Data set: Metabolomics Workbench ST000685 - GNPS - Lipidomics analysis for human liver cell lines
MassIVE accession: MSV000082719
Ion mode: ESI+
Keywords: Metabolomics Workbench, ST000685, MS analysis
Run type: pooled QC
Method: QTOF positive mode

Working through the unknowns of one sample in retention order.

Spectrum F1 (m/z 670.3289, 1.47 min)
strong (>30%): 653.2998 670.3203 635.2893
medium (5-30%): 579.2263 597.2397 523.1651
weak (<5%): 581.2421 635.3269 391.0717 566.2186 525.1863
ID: Mass differences fit NH3 to 653.2998, H2O + NH3 to 635.2893.

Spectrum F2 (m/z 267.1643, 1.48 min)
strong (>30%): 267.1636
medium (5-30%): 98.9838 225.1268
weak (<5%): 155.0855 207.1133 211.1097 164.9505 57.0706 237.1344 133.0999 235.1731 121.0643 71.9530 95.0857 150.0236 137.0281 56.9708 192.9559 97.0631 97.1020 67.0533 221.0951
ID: Fragments with one fitting formula: 97.1020 C7H13+, 95.0857 C7H11+, 57.0706 C4H9+.

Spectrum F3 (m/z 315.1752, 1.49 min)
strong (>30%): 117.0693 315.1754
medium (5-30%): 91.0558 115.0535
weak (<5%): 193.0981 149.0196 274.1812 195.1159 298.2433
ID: Tentative composition C23H23O+.
Fragment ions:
- 115.0535 = C9H7+
- 117.0693 = C9H9+
- 315.1754 = C23H23O+ (precursor)

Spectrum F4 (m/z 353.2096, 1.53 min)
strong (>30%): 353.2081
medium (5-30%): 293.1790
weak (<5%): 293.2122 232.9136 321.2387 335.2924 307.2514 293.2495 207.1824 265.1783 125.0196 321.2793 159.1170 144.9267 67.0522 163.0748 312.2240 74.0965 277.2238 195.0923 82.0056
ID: Fragments with one fitting formula: 159.1170 C12H15+, 74.0965 C4H12N+.

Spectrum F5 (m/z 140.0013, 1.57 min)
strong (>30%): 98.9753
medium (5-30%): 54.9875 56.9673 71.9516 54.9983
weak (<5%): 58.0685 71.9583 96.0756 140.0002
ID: Reads as inorganic or metal-containing ion.

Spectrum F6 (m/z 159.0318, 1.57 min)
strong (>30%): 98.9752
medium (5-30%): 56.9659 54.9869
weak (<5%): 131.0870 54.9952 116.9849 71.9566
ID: Reads as inorganic or metal-containing ion.

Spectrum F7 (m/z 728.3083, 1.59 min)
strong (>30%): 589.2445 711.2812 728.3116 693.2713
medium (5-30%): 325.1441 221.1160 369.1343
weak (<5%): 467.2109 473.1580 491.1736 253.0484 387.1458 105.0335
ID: Tentative formulas, best first: C41H46NO11+ (97% of fragment height). Mass differences fit NH3 to 711.2812, H2O + NH3 to 693.2713.

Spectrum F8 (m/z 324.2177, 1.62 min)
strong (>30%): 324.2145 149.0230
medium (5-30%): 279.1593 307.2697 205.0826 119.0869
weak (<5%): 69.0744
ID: Tentative formulas, best first: C18H30NO4+ (55% of fragment height). Mass differences fit C2H7N to 279.1593.

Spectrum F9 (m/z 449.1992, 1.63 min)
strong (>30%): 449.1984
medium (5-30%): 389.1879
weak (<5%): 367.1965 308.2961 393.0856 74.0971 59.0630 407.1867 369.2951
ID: Mass differences fit C2H2O to 407.1867. Fragments with one fitting formula: 74.0971 C4H12N+.

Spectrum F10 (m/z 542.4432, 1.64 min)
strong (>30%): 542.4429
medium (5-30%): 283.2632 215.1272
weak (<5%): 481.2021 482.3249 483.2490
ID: Tentative formulas, best first: C31H60NO6+ (77% of fragment height).

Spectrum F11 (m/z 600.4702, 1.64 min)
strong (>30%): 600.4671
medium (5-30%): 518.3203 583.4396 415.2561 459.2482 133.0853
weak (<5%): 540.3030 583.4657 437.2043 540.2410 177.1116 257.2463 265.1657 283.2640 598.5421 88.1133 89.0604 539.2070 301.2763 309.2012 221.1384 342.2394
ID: Composition C30H66NO10+; not identified further.

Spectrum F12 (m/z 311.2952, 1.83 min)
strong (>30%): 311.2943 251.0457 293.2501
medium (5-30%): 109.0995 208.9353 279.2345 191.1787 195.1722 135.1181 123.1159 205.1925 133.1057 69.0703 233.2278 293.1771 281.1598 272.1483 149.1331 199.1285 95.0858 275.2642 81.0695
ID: Tentative composition C20H39O2+.

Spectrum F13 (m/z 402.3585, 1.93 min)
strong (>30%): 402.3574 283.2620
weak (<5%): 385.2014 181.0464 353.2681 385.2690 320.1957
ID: Tentative formulas, best first: C23H48NO4+ (46% of fragment height).

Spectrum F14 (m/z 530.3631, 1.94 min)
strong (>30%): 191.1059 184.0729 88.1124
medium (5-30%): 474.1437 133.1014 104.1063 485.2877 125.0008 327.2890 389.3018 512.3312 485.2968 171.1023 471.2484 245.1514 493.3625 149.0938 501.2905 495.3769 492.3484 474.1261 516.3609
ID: Tentative composition C28H53NO6P+.
Possible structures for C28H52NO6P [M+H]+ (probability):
- 2-(8-[3]-ladderane-octanyl)-glycero-3-phosphocholine, C[N+](C)(C)CCOP(=O)([O-])OCC(CO)OCCCCCCCCC1CCC2C(C1)C1C3CCC3C21, p=0.15
- CCCCCCCCCCCCCCc1ccc(OCC(O)COP(=O)([O-])OCC[N+](C)(C)C)cc1, p=0.07
- none of these, p=0.78
Fragment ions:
- 88.1124 = C5H14N+
- 104.1063 = C5H14NO+
- 125.0008 = C2H6O4P+
- 133.1014 = C10H13+
- 171.1023 = C9H15O3+
- 184.0729 = C5H15NO4P+
- 191.1059 = C12H15O2+
- 245.1514 = C16H21O2+
- 327.2890 = C20H39O3+
- 389.3018 = C25H41O3+
- 485.2968 = C26H46O6P+

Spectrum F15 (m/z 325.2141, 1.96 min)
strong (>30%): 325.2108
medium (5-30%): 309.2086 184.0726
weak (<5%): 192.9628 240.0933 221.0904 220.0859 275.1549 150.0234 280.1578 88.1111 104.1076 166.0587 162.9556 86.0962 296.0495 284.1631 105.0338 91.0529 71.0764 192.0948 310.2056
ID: Fragments with one fitting formula: 104.1076 C5H14NO+, 88.1111 C5H14N+, 86.0962 C5H12N+. Often a marker: 104.1076 (choline); isomers are possible.

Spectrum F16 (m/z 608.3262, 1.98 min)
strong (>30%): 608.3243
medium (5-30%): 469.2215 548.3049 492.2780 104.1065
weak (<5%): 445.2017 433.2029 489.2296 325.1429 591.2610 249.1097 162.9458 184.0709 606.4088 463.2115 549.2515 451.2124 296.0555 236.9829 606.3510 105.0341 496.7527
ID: Mass differences fit C2H4O2 to 548.3049. Fragments with one fitting formula: 104.1065 C5H14NO+. Often a marker: 104.1065 (choline); isomers are possible.

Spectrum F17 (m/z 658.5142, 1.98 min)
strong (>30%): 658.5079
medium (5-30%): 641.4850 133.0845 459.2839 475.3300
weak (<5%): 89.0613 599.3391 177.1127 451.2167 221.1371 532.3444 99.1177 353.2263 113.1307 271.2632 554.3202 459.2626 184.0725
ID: Mass differences fit NH3 to 641.4850. Fragments with one fitting formula: 113.1307 C8H17+, 99.1177 C7H15+.

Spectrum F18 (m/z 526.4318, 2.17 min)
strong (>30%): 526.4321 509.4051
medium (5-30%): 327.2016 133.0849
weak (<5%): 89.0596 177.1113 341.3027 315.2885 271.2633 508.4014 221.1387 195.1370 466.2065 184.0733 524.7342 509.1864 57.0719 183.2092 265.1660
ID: Likely formula C27H56O8 ([M+NH4]+, ion C27H60NO8+).
Possible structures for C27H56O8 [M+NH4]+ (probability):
- CCCCCCCCCCCCCOCCOCCOCCOCCOCCOCCOCCO, p=0.22
- CC(C)CCCCCCCCCCOCCOCCOCCOCCOCCOCCOCCO, p=0.16
- none of these, p=0.62
Fragment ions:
- 271.2633 = C17H35O2+
- 327.2016 = C14H31O8+
- 509.4051 = C27H57O8+
- 526.4321 = C27H60NO8+ (precursor)

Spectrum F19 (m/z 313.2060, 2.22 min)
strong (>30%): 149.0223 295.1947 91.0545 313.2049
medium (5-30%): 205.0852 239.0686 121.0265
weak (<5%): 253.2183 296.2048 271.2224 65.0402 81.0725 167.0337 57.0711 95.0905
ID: Mass differences fit H2O to 295.1947. Fragments with one fitting formula: 91.0545 C7H7+. Often a marker: 91.0545 (benzyl or tropylium); isomers are possible.

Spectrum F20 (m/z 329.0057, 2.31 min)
strong (>30%): 98.9839 174.9901 329.0100 176.9879 250.9988
medium (5-30%): 252.9979 269.2083 311.3128 255.1168 237.2191 269.1350 135.1180 81.0679 97.0628 121.0977
weak (<5%): 80.9739 293.3128
ID: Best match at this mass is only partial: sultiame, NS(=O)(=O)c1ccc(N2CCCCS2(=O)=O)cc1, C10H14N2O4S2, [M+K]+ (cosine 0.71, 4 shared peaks). Tentative formulas, best first: C6H11N4O8P2+ (61% of fragment height).

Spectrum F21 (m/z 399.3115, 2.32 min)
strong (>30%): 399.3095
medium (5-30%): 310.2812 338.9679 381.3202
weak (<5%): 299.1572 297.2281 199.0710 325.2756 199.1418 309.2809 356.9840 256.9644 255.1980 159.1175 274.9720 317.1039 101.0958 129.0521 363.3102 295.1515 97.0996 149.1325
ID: Composition C21H44NaO5+; not identified further. Another ion of the same compound would help confirm this.

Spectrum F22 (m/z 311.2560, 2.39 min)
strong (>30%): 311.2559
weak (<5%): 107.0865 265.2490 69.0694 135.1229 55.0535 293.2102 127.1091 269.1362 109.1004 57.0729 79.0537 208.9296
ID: Mass differences fit CH2O2 to 265.2490. Fragments with one fitting formula: 107.0865 C8H11+, 69.0694 C5H9+, 55.0535 C4H7+.
